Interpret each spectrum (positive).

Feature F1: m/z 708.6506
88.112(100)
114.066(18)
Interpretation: By mass alone: 114.066 C4H8N3O+, 88.112 C5H14N+. RT = 632 s CE 22.5.

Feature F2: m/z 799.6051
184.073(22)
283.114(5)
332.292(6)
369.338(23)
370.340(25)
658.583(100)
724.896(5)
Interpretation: Composition C45H85NO8P+; not identified further. Likely class: Glycerophospholipids. What was isolated is the M+1 isotope of that ion. RT = 632 s CE 22.5.

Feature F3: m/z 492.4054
88.112(5) (C5H14N+)
102.128(100) (C6H16N+)
Interpretation: Best ion formula, uncertain: C30H54NO4+. RT = 633 s CE 22.5.

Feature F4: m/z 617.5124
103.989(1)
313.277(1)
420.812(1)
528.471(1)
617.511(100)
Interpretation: Composition C37H70NaO5+; not identified further. Another ion of the same compound would help confirm this. RT = 634 s CE 22.5.

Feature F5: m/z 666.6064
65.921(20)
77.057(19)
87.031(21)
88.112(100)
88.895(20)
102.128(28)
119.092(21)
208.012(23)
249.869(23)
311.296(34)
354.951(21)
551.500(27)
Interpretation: By mass alone: 102.128 C6H16N+, 88.112 C5H14N+. Ranked ion formulas (unconfirmed): C41H80NO5+ (score 0.15, explains 49%). RT = 634 s CE 22.5.

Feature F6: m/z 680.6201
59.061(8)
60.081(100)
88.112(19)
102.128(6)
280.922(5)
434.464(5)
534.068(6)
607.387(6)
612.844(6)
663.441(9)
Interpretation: By mass alone: 102.128 C6H16N+, 88.112 C5H14N+, 60.081 C3H10N+. Ranked ion formulas (unconfirmed): C42H82NO5+ (score 0.61, explains 49%). RT = 635 s CE 22.5.

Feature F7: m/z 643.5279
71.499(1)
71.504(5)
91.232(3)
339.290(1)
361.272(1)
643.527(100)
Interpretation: Composition C39H72NaO5+; not identified further. RT = 635 s CE 22.5.

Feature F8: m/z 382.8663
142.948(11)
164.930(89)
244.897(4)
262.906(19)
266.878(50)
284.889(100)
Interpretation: Likely inorganic or metal-containing ion. RT = 636 s CE 22.5.

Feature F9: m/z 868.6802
91.230(5)
91.236(20)
184.073(100) (C5H15NO4P+)
Interpretation: C50H95NO8P+; most likely C50H94NO8P as [M+H]+. No structure assigned. Likely class: Glycerophospholipids. This scan alone may not settle the call. RT = 637 s CE 22.5.

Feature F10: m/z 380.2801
102.128(100) (C6H16N+)
Interpretation: Best ion formula, uncertain: C22H38NO4+. RT = 638 s CE 22.5.

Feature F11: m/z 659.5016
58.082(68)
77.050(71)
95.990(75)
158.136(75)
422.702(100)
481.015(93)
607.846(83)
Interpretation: Composition C39H72KO5+; not identified further. Another ion of the same compound would help confirm this. Much of the strong signal is not assigned to this ion. RT = 638 s CE 22.5.

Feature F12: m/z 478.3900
88.112(100) (C5H14N+)
Interpretation: Composition C29H52NO4+; not identified further. RT = 639 s CE 22.5.

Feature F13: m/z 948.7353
284.295(13) (C18H38NO+)
302.306(5) (C18H40NO2+)
606.618(100) (C40H80NO2+)
624.629(40) (C40H82NO3+)
850.686(5)
Interpretation: Tentatively the lipid Hex2Cer 40:0;O2 (C52H101NO13, [M+H]+). RT = 640 s CE 22.5.

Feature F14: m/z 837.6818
86.096(17) (C5H12N+)
146.983(5)
654.616(65)
778.609(100) (C44H86NNaO6P+ (C3H9N lost))
837.683(53) (C47H95N2NaO6P+ precursor)
Interpretation: Probably SM 42:1;O2, C47H95N2O6P, as [M+Na]+. RT = 640 s CE 22.5.

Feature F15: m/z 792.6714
88.112(5) (C5H14N+)
252.270(4) (C17H34N+)
264.269(100) (C18H34N+)
282.280(5) (C18H36NO+)
612.609(12) (C42H78NO+)
792.673(26) (C48H90NO7+ precursor)
Interpretation: C48H90NO7+; most likely C48H91NO8 as [M+H-H2O]+. No structure assigned. RT = 640 s CE 22.5.

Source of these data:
Organism or sample type: Homo sapiens
Instrument: Thermo Q Exactive Orbitrap
Study design: Monophasic lipid extraction was characterised in HepG2 cancer cells. Cells were treated with a desaturase inhibitor for 24 h and compared with untreated controls to see changes in lipid families.
Method: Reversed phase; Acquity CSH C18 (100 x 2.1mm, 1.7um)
Time: 24 h
Treatment: untreated control
Material: HepG2 cells
Strain: HepG2
Study: Monophasic lipidomics extraction in cancer cell line
